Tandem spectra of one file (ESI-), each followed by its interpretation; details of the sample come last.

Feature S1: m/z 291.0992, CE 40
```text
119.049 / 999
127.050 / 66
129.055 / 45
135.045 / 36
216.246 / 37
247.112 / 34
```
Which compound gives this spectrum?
Best ion formula, uncertain: C14H15N2O5-. This ion alone may not settle the call. (p = 0.72) The spectrum may be mixed. Retention 5.1 min.
Peaks: 119.049 = C8H7O-; 127.050 = C5H7N2O2-; 129.055 = C6H9O3-

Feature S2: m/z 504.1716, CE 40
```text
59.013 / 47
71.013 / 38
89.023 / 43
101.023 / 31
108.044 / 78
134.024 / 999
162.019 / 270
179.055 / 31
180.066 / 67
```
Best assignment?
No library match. Formula: undetermined. The spectrum may be mixed. Retention 5.2 min.

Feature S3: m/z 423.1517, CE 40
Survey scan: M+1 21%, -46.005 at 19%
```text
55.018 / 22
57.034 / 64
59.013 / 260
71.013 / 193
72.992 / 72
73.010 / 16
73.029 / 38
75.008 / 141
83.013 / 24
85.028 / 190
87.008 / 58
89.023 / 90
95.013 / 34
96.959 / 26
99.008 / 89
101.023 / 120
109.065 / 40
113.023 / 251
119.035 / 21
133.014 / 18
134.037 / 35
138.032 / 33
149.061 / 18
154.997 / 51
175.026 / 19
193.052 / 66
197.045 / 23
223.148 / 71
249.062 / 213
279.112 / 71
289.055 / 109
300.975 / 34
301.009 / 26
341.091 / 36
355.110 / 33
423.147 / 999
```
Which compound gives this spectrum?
Ion formula C17H27O12-; adduct and structure open. This scan alone may not settle the call. (p = 0.97). Retention 5.2 min.
Peaks: 55.018 = C3H3O-; 57.034 = C3H5O-; 59.013 = C2H3O2-; 71.013 = C3H3O2-; 72.992 = C2HO3-; 73.029 = C3H5O2-; 75.008 = C2H3O3-; 83.013 = C4H3O2-; 85.028 = C4H5O2-; 87.008 = C3H3O3-; 89.023 = C3H5O3-; 95.013 = C5H3O2-; 99.008 = C4H3O3-; 101.023 = C4H5O3-; 109.065 = C7H9O-; 113.023 = C5H5O3-; 119.035 = C4H7O4-; 133.014 = C4H5O5-; 134.037 = C8H6O2-•; 149.061 = C9H9O2-; 197.045 = C9H9O5-; 289.055 = C11H13O9-; 423.147 = C17H27O12- precursor

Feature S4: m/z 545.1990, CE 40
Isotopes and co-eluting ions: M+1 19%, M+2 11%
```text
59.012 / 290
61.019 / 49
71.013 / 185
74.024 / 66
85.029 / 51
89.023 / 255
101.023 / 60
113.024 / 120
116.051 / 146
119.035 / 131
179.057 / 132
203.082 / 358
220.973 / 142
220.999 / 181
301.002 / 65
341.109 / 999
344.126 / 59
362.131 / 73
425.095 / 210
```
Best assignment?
Best ion formula, uncertain: C23H33N2O13-. This ion alone may not settle the call. (p = 0.70). Retention 5.2 min.
Peaks: 59.012 = C2H3O2-; 71.013 = C3H3O2-; 74.024 = C2H4NO2-; 85.029 = C4H5O2-; 89.023 = C3H5O3-; 101.023 = C4H5O3-; 113.024 = C5H5O3-; 116.051 = C8H6N-; 119.035 = C4H7O4-; 179.057 = C9H9NO3-•; 203.082 = C11H11N2O2-; 301.002 = C7H9O13-; 341.109 = C15H19NO8-•

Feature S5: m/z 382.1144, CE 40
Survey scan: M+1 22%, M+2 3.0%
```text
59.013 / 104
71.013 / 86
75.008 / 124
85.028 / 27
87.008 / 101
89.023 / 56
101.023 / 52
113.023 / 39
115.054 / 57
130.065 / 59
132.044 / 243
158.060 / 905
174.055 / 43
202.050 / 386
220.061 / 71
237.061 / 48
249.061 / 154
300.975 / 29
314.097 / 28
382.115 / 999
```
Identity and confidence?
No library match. Formula: undetermined. Precursor loses C6H12O6 to 202.050. Retention 5.2 min.

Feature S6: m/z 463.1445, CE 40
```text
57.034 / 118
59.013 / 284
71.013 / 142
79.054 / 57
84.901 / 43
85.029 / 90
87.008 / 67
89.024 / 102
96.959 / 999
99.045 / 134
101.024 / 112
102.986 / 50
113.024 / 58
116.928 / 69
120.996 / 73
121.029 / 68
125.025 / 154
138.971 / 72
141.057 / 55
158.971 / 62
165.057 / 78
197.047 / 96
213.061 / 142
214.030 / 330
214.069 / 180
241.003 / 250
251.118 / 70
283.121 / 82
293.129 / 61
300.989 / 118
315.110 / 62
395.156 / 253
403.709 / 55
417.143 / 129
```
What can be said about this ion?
Best ion formula, uncertain: C19H27O13-. This scan alone may not settle the call. The spectrum may be mixed. Retention 5.3 min.

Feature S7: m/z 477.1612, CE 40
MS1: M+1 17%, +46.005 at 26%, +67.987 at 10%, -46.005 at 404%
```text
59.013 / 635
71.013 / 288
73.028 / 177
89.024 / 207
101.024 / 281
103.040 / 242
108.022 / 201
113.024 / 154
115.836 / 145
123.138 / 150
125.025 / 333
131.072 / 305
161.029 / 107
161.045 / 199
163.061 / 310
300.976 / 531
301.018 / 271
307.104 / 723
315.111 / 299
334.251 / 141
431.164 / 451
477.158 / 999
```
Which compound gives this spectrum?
Ion formula C20H29O13-; adduct and structure open. Retention 5.3 min.

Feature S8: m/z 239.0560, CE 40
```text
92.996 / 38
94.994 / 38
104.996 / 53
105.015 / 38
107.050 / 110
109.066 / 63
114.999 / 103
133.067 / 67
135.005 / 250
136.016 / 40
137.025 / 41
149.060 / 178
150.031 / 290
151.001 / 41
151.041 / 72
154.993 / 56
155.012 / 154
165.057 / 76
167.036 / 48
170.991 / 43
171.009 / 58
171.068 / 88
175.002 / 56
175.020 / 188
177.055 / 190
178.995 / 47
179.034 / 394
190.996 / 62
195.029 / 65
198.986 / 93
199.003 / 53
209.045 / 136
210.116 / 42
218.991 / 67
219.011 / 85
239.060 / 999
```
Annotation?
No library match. Formula: undetermined. Precursor loses CH2O to 209.045, C2H4O2 to 179.034. The spectrum may be mixed. Retention 5.3 min.

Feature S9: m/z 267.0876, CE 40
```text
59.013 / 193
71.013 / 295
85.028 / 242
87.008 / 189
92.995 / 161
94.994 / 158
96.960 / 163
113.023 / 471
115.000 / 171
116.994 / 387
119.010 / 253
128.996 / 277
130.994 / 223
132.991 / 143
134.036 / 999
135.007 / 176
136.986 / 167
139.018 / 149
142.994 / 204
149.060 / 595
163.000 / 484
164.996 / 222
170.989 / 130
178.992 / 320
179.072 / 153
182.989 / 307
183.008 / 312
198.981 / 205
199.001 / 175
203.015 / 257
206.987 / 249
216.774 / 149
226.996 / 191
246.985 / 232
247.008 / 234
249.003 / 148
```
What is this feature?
Best ion formula, uncertain: C13H15O6-. The spectrum may be mixed. Retention 5.4 min.

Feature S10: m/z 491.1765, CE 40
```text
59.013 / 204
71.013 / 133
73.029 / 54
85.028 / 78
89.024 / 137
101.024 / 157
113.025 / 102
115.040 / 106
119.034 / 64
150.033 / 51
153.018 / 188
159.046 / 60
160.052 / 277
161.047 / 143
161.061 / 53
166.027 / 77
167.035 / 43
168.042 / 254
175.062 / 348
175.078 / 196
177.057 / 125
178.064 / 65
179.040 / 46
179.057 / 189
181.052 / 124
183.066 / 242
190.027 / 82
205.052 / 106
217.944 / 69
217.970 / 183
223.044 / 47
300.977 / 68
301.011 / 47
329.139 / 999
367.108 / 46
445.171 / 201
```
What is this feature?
Best ion formula, uncertain: C21H31O13-. The spectrum may be mixed. Retention 5.4 min.

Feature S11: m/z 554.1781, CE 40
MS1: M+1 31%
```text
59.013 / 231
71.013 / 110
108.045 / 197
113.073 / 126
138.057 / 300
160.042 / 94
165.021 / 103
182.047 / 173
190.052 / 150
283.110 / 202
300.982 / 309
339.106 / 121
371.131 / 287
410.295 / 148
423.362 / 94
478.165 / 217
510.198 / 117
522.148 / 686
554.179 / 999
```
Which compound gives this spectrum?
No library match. Formula: undetermined. Precursor loses CH4O to 522.148. Retention 5.5 min.

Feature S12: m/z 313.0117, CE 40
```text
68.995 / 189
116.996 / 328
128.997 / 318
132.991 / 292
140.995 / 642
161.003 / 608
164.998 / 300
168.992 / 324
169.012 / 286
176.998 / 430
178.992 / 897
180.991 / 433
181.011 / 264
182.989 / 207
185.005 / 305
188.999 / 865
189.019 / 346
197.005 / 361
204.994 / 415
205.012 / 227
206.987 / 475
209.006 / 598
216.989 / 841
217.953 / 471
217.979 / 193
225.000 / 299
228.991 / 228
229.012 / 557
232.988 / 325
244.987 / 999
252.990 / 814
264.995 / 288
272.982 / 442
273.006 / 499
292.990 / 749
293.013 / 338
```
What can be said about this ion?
Reads as metal adduct ion. (p = 0.51) The spectrum may be mixed. Retention 5.7 min.

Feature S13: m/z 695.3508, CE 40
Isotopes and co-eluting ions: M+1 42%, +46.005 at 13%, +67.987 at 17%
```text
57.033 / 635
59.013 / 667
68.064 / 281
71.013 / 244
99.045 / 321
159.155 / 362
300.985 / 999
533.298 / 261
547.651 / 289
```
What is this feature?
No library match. Formula: undetermined. Retention 5.7 min.

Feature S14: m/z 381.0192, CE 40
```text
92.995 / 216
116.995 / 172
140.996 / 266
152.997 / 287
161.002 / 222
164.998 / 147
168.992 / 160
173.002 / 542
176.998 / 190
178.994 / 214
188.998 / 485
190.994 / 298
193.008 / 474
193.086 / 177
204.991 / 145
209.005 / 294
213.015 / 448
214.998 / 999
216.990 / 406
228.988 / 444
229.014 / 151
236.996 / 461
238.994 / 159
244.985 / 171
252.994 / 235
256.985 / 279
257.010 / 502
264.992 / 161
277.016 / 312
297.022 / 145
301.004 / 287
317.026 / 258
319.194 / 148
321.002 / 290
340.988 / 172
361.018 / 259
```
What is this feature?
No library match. Ranked ion formulas (unconfirmed): C10H15N4O6P2S- 0.18. The spectrum may be mixed. Retention 5.8 min.

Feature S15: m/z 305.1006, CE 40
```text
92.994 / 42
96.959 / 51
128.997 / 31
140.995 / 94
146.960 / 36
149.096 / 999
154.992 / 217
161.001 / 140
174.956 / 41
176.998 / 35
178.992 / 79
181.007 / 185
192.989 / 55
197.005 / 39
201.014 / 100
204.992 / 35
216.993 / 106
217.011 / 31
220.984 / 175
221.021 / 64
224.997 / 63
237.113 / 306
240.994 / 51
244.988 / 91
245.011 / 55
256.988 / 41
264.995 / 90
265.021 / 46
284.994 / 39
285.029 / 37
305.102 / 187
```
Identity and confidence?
Ion formula C14H18NaO6-; adduct and structure open. This ion alone may not settle the call. The spectrum may be mixed. Retention 5.8 min.

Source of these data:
Sample origin: Triticum aestivum
Acquired on: Thermo Q Exactive HF-X Orbitrap
Preparation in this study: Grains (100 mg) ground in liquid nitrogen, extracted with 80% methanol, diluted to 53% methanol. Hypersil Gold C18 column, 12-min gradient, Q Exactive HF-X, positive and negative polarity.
Sample metadata: material: grain; strain: Zhoumai 22; method: negative polarity, C18; extract: 80% methanol; cultivar: ZM22
Dataset: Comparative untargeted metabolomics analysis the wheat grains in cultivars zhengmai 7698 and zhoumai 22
